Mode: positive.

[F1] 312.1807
strong (>30%): 189.0912 231.1020 [C14H15O3+ (C2H11NO2 lost)]
medium (5-30%): 142.1229 161.0963 [C11H13O+] 203.1069 [C13H15O2+] 221.1175 [C13H17O3+ (C3H9NO2 lost)] 249.1853 263.1282 [C15H19O4+ (CH7NO lost)]
weak (<5%): 177.0914 [C11H13O2+] 239.1067 295.1541 [C16H23O5+ (NH3 lost)]
Result: Best ion formula, uncertain: C16H26NO5+. Retention 9.1 min.

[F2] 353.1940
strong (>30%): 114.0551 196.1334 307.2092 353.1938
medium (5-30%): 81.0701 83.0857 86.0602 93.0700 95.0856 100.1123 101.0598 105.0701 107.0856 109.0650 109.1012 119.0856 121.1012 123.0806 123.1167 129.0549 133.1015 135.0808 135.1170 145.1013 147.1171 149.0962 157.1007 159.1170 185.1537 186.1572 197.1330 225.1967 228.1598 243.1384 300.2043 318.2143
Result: The ion is C17H30NaO6+. This ion alone may not settle the call. Retention 9.8 min.

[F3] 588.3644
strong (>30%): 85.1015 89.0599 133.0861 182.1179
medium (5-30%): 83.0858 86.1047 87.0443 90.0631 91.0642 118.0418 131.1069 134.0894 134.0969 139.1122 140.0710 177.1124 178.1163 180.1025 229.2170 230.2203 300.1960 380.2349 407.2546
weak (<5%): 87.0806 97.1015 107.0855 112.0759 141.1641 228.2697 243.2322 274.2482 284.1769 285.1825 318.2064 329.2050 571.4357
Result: Low-mass fragments fit 140.0710 C7H10NO2+, 139.1122 C9H15O+, 134.0969 C9H12N+, 133.0861 C6H13O3+, 131.1069 C7H15O2+, 89.0599 C4H9O2+, 87.0443 C4H7O2+, 85.1015 C6H13+, 83.0858 C6H11+. Commonly read as 133.0861 (polyethylene glycol unit), 89.0599 (polyethylene glycol unit), though other structures fit. Formula candidates: C32H50N3O7+, score 0.33. Retention 10.6 min.

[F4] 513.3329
strong (>30%): 225.1965 [C13H25N2O+]
medium (5-30%): 99.0442 [C5H7O2+] 100.1122 [C6H14N+]
weak (<5%): 89.0599 133.0861
Result: Best ion formula, uncertain: C30H45N2O5+. Retention 8.7 min.

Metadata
Source given for the study: environmental samples
Mass spectrometer: Q Exactive
Study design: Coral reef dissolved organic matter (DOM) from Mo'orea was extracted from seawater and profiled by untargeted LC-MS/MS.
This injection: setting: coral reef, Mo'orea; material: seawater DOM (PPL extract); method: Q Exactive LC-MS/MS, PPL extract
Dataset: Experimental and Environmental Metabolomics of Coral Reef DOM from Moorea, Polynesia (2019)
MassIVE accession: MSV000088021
